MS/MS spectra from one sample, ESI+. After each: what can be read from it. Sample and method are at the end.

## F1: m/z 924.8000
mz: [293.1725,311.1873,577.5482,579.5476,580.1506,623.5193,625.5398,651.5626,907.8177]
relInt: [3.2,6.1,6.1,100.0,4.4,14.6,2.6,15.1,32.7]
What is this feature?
Best ion formula, uncertain: C59H106NO6+. It comes off at 4096 s.

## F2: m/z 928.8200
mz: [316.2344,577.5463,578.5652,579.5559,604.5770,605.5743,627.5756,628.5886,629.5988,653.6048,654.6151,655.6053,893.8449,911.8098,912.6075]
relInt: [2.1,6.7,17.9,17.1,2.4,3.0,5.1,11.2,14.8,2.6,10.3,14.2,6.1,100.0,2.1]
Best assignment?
Best ion formula, uncertain: C59H108NO6+. What was isolated is the M+2 isotope of that ion. It comes off at 4097 s.

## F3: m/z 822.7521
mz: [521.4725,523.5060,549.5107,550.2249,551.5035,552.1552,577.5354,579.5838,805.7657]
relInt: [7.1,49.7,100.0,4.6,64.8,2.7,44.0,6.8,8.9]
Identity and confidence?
Ion formula C51H100NO6+; adduct and structure open. This scan alone may not settle the call. It comes off at 4102 s.

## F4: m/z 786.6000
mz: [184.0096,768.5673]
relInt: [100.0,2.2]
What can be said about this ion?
Best ion formula, uncertain: C44H85NO8P+. This scan alone may not settle the call. It comes off at 4102 s.

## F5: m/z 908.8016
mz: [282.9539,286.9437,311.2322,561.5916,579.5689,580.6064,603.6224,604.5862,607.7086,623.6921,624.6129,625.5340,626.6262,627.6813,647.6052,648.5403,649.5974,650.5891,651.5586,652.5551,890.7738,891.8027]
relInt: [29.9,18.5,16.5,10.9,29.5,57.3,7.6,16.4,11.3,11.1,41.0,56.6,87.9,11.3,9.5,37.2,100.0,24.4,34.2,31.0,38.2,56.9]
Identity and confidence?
Best ion formula, uncertain: C59H106NO5+. This scan alone may not settle the call. It comes off at 4103 s.

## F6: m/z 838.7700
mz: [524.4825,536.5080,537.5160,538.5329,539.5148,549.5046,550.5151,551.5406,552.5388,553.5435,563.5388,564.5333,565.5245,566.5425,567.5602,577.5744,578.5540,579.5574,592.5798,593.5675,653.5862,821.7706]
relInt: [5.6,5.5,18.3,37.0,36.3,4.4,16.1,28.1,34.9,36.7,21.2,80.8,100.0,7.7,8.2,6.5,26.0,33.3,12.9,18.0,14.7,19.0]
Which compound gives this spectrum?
Best ion formula, uncertain: C52H102NO6+. What was isolated is the M+2 isotope of that ion. It comes off at 4105 s.

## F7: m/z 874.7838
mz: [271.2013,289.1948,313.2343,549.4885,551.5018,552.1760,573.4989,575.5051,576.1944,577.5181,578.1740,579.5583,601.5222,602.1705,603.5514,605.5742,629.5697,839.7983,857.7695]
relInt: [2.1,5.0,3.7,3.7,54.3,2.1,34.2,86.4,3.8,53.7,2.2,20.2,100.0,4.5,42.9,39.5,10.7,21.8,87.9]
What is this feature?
Fragments: 577.5181 C37H69O4+, 575.5051 C37H67O4+, 551.5018 C35H67O4+. Ion formula C55H104NO6+; adduct and structure open. It comes off at 4107 s.

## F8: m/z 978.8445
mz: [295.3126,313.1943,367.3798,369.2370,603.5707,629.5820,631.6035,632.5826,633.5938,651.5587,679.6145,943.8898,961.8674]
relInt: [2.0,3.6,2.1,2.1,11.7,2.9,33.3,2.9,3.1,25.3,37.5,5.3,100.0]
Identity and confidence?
Best ion formula, uncertain: C63H112NO6+. This scan alone may not settle the call. It comes off at 4108 s.

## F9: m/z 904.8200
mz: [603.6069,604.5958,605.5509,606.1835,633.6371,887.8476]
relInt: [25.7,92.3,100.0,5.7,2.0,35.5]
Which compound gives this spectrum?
Ion formula C57H108NO6+; adduct and structure open. What was isolated is the M+2 isotope of that ion. It comes off at 4114 s.

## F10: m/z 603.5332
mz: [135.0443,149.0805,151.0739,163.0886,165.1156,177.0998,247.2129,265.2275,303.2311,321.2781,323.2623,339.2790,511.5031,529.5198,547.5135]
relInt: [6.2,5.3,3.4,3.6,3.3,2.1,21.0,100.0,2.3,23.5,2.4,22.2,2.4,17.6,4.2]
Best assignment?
Best ion formula, uncertain: C39H71O4+. This scan alone may not settle the call. Some main peaks are unassigned, so the spectrum may be mixed. It comes off at 4115 s.

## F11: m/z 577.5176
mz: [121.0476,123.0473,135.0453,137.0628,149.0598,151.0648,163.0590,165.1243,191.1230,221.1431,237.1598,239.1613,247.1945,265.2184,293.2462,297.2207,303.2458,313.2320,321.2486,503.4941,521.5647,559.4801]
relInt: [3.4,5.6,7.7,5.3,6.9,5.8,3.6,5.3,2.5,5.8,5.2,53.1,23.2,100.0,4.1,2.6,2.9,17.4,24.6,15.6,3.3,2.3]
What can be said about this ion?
Best ion formula, uncertain: C37H69O4+. This scan alone may not settle the call. It comes off at 4116 s.

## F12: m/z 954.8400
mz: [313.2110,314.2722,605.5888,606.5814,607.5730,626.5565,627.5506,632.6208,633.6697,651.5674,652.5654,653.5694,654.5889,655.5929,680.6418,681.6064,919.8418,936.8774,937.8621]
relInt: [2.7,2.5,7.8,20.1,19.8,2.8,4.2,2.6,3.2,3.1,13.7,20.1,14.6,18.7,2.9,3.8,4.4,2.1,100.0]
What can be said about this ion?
Best ion formula, uncertain: C61H112NO6+. This scan alone may not settle the call. It comes off at 4119 s.

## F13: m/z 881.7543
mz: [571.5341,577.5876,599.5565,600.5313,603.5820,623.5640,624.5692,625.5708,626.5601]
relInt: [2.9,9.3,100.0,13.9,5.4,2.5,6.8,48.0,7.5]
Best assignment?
Ion formula C55H102NaO6+; adduct and structure open. This scan alone may not settle the call. It comes off at 4123 s.

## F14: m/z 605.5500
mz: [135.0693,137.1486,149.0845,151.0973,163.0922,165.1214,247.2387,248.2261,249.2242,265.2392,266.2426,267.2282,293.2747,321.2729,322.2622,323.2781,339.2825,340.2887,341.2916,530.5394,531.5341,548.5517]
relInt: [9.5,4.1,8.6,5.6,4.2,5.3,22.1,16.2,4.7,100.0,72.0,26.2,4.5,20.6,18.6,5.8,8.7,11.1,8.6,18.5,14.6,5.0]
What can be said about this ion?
Best ion formula, uncertain: C39H73O4+. This scan alone may not settle the call. It comes off at 4125 s.

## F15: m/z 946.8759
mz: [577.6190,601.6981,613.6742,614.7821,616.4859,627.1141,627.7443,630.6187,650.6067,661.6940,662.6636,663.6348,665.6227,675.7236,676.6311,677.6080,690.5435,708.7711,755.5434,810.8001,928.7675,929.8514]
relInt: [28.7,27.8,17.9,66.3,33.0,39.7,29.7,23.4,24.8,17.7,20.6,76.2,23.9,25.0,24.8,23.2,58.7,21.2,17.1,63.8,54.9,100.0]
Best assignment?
Peaks explained: 929.8514 C60H113O6+, 677.6080 C43H81O5+, 650.6067 C41H80NO4+, 630.6187 C42H80NO2+. Ion formula C60H116NO6+; adduct and structure open. It comes off at 4131 s.

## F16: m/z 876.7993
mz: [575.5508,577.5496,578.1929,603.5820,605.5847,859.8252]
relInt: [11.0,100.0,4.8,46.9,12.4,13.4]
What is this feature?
Best ion formula, uncertain: C55H106NO6+. This scan alone may not settle the call. Some main peaks are unassigned, so the spectrum may be mixed. It comes off at 4149 s.

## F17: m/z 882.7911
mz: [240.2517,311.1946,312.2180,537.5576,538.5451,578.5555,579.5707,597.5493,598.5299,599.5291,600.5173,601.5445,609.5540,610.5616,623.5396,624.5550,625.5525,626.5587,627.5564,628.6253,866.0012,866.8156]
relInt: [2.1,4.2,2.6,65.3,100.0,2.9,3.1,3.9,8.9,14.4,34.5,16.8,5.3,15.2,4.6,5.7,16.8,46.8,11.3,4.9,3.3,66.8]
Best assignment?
Best ion formula, uncertain: C57H104NO5+. This scan alone may not settle the call. It comes off at 4149 s.

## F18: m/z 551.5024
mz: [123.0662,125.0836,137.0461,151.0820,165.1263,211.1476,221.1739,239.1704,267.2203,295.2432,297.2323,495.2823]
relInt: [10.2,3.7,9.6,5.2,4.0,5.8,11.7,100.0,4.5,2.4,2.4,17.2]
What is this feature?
Ion formula C35H67O4+; adduct and structure open. This scan alone may not settle the call. It comes off at 4151 s.

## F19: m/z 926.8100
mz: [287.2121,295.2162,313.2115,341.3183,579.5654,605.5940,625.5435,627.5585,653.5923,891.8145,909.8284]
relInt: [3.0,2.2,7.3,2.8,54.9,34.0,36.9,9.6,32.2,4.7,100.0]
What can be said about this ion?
Best ion formula, uncertain: C59H108NO6+. This scan alone may not settle the call. It comes off at 4152 s.

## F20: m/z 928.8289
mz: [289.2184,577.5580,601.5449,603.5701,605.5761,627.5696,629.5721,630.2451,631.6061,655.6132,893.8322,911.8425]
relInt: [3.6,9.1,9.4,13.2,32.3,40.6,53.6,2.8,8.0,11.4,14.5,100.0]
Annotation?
Main product ions: 629.5721 C38H77O6+, 627.5696 C42H75O3+, 603.5701 C40H75O3+. Best ion formula, uncertain: C59H110NO6+. It comes off at 4155 s.

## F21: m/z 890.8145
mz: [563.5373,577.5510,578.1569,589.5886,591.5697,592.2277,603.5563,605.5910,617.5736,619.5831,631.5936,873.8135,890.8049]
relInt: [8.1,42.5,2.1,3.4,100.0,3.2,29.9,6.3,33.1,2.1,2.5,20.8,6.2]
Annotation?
Best ion formula, uncertain: C56H108NO6+. This scan alone may not settle the call. It comes off at 4158 s.

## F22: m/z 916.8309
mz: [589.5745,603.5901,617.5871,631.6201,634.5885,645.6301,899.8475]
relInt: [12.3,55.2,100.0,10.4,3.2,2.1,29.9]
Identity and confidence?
Ion formula C58H110NO6+; adduct and structure open. This scan alone may not settle the call. It comes off at 4160 s.

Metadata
Organism: Homo sapiens
Acquired on: LTQ Orbitrap Velos
Preparation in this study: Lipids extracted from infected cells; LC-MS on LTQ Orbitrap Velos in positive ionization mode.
Material: cells
Treatment: icSARS-CoV infection
Method: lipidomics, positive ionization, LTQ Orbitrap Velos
Dose: MOI 5
Strain: 2B4
Time: 36 h post-infection
Study: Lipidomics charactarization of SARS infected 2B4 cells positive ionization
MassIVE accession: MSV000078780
